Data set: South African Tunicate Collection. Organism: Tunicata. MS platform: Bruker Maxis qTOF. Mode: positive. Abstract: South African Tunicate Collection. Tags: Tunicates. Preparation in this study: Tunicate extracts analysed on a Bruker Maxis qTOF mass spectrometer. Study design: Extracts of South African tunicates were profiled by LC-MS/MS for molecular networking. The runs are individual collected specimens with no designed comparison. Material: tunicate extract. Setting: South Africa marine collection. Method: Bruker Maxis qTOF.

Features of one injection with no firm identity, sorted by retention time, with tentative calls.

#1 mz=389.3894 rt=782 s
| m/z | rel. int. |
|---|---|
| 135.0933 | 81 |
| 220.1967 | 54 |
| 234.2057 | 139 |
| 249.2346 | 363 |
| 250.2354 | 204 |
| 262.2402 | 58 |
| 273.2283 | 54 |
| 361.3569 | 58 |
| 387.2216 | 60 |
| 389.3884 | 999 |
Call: Tentative composition C26H49N2+.

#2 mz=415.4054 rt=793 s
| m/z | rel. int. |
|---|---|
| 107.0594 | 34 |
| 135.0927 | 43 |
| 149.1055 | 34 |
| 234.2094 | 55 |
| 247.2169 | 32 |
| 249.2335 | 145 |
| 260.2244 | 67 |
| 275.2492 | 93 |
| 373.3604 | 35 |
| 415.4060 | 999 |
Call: Mass differences fit C3H6 to 373.3604. Tentative formulas, best first: C28H51N2+ (score 0.89, explains 71%). The first would be C28H50N2 as [M+H]+. Assuming C28H51N2+: peaks explained: 373.3604 C25H45N2+, 275.2492 C18H31N2+, 249.2335 C16H29N2+, 247.2169 C16H27N2+, 135.0927 C8H11N2+, 107.0594 C6H7N2+.

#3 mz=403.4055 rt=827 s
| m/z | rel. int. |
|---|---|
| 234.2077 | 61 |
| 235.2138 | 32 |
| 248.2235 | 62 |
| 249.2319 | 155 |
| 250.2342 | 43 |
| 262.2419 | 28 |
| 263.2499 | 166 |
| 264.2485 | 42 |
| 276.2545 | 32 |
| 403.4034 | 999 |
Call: Tentative formulas, best first: C27H51N2+ (score 0.68, explains 63%). The first would be C27H50N2 as [M+H]+. Assuming C27H51N2+: assigned ions: 263.2499 C17H31N2+, 249.2319 C16H29N2+.

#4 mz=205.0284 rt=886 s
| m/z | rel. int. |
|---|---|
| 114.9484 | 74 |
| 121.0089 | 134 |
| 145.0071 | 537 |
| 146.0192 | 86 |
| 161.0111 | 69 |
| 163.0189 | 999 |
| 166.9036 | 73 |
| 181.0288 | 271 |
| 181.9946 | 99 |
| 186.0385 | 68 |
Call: Mass differences fit C2H2O to 163.0189, C2H4O2 to 145.0071.
